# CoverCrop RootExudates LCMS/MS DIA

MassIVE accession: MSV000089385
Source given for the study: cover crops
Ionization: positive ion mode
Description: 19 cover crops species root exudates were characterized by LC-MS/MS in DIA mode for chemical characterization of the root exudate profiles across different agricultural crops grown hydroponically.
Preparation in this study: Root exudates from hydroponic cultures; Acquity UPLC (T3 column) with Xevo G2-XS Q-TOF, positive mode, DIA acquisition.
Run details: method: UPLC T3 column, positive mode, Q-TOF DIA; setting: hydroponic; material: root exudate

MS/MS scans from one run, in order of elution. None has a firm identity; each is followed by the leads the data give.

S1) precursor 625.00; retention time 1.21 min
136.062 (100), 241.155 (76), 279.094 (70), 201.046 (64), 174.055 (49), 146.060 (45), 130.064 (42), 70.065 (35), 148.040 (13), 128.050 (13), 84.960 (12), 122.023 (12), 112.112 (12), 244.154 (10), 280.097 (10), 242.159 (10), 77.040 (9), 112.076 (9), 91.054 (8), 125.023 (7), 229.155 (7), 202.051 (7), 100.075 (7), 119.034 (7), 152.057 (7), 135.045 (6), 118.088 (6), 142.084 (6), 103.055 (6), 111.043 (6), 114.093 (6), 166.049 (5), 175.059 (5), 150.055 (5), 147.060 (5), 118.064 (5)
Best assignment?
Reads as inorganic or metal-containing ion. A better scan would help confirm this.

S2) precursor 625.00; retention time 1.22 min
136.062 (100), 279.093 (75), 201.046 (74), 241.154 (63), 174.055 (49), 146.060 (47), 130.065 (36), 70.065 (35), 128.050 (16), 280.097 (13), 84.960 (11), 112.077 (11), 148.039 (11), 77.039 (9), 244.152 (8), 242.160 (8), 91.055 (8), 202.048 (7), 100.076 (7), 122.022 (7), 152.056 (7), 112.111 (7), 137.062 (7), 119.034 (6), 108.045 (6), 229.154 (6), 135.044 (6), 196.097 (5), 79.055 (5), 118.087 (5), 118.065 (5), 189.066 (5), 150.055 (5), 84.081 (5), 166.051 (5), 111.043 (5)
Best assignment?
Reads as inorganic or metal-containing ion. A better scan would help confirm this.

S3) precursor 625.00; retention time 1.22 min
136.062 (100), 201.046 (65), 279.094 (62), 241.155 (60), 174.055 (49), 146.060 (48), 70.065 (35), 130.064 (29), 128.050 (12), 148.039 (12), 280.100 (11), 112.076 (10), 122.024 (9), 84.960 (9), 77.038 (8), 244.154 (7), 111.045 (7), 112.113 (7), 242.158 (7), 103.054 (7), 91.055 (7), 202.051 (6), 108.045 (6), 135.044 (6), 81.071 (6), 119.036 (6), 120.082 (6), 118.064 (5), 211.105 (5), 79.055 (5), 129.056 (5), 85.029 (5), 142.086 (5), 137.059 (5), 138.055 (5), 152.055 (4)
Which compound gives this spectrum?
Reads as inorganic or metal-containing ion. A better scan would help confirm this.

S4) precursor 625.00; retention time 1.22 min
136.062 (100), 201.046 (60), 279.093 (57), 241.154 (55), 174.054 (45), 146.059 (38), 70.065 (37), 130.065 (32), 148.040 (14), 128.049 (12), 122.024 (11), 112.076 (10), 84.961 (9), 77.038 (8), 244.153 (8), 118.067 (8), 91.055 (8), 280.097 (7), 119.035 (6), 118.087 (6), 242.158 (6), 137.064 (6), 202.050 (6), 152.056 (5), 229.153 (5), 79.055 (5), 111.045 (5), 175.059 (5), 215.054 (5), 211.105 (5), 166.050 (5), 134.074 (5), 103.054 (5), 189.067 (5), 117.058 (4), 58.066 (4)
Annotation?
Reads as inorganic or metal-containing ion. A better scan would help confirm this.

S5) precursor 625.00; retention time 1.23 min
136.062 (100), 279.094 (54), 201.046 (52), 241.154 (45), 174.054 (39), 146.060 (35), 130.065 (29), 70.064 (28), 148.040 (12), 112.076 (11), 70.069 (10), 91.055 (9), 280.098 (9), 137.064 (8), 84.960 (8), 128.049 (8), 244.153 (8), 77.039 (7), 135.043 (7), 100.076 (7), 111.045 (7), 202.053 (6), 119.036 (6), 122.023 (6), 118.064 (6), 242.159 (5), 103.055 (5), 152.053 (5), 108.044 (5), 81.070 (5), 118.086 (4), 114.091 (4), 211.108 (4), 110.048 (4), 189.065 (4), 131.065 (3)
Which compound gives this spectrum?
Reads as inorganic or metal-containing ion. A better scan would help confirm this.

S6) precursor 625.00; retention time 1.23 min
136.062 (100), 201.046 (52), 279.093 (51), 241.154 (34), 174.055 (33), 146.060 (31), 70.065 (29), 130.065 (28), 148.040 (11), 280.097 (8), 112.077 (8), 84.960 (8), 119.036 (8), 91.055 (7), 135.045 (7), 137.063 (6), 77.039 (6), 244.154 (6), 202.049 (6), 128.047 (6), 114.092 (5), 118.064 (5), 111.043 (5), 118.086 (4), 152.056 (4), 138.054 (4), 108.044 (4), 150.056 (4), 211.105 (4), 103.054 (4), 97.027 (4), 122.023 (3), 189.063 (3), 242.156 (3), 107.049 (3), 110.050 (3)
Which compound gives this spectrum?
Reads as inorganic or metal-containing ion. A better scan would help confirm this.

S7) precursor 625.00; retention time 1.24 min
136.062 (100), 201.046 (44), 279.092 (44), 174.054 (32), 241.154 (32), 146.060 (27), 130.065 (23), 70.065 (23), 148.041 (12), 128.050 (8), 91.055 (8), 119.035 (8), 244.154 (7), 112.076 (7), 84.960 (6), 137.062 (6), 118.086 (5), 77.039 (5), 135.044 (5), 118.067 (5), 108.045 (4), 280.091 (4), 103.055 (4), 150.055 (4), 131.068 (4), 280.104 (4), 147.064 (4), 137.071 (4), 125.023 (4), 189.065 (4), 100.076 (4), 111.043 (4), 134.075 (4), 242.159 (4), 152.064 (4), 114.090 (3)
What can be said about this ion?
Reads as inorganic or metal-containing ion. A better scan would help confirm this.

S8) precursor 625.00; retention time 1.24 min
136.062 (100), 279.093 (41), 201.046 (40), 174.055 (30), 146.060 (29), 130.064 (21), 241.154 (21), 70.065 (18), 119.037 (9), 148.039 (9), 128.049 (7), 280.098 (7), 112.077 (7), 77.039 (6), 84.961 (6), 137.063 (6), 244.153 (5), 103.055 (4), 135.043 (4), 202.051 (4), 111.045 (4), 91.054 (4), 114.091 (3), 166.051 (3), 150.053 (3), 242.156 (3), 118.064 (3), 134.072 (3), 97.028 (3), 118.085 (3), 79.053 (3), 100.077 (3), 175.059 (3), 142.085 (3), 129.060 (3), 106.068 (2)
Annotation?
Reads as inorganic or metal-containing ion. A better scan would help confirm this.

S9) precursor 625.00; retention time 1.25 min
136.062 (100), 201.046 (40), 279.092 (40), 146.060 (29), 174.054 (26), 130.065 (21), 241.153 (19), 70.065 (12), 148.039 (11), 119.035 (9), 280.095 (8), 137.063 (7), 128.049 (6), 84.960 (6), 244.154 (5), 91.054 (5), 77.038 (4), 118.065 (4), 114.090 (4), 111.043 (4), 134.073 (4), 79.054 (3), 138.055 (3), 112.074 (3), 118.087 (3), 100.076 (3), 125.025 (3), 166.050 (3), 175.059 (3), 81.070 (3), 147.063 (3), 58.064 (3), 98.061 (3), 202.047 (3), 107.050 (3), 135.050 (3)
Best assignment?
Reads as inorganic or metal-containing ion. A better scan would help confirm this.

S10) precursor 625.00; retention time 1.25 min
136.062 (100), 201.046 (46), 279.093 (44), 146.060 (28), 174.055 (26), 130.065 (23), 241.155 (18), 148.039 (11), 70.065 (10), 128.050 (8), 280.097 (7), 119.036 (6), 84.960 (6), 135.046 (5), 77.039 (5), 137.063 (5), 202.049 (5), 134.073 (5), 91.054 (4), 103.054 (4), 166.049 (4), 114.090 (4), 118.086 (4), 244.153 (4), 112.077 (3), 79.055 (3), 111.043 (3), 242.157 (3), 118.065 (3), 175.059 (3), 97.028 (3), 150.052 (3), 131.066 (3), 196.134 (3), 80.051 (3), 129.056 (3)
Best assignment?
Reads as inorganic or metal-containing ion. A better scan would help confirm this.

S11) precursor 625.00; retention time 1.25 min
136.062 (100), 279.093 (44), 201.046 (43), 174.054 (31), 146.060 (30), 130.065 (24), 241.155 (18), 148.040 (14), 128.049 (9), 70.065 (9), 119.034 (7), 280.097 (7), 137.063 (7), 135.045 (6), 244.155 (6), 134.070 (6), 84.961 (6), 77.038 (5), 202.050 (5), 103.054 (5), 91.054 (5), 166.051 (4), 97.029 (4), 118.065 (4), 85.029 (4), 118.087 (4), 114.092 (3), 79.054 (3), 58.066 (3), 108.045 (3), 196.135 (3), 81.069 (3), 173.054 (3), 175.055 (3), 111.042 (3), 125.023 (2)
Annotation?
Reads as inorganic or metal-containing ion. A better scan would help confirm this.

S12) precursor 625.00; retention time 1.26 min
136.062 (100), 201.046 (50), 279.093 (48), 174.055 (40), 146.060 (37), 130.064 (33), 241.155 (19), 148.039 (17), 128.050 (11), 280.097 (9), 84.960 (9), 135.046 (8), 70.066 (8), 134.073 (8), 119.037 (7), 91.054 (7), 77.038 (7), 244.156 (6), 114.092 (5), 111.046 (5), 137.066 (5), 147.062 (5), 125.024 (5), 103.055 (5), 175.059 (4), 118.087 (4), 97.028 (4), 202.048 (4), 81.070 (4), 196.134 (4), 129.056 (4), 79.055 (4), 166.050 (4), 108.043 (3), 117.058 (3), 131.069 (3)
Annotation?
Reads as inorganic or metal-containing ion. A better scan would help confirm this.

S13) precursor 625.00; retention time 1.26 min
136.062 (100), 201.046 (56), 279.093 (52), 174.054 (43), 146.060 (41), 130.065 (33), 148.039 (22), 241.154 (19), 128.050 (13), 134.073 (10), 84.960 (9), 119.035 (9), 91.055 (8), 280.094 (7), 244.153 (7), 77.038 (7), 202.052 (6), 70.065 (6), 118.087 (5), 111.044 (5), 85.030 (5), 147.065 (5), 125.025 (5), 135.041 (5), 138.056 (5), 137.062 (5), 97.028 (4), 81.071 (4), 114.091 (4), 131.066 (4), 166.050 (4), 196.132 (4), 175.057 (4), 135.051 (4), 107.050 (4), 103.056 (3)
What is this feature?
Reads as inorganic or metal-containing ion. A better scan would help confirm this.

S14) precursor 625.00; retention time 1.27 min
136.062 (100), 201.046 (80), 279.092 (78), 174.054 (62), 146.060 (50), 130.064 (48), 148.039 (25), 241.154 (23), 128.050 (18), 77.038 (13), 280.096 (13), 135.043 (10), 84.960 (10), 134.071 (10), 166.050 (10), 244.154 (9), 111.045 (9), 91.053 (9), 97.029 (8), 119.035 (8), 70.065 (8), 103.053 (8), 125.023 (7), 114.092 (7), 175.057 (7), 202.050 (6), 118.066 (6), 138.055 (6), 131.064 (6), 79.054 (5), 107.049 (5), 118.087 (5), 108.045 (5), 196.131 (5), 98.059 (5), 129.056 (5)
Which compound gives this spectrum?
Reads as inorganic or metal-containing ion. A better scan would help confirm this.

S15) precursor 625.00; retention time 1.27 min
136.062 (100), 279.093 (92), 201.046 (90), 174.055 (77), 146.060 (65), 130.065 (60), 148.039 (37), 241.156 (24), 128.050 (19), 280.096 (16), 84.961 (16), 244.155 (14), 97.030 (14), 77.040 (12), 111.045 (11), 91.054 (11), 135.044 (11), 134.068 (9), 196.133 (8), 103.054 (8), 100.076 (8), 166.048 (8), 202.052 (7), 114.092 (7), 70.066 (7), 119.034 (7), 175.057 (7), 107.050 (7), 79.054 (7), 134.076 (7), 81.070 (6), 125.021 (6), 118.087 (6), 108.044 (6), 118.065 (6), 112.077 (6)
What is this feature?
Reads as inorganic or metal-containing ion. A better scan would help confirm this.

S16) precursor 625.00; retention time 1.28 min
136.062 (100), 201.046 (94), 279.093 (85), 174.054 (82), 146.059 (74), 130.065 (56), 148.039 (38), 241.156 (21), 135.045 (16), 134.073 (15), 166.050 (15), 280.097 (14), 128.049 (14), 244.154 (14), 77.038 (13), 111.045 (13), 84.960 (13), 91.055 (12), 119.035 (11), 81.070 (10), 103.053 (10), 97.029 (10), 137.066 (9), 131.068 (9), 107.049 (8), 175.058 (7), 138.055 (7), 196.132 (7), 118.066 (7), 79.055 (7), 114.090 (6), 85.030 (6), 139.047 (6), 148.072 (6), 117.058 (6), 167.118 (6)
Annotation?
Reads as inorganic or metal-containing ion. A better scan would help confirm this.
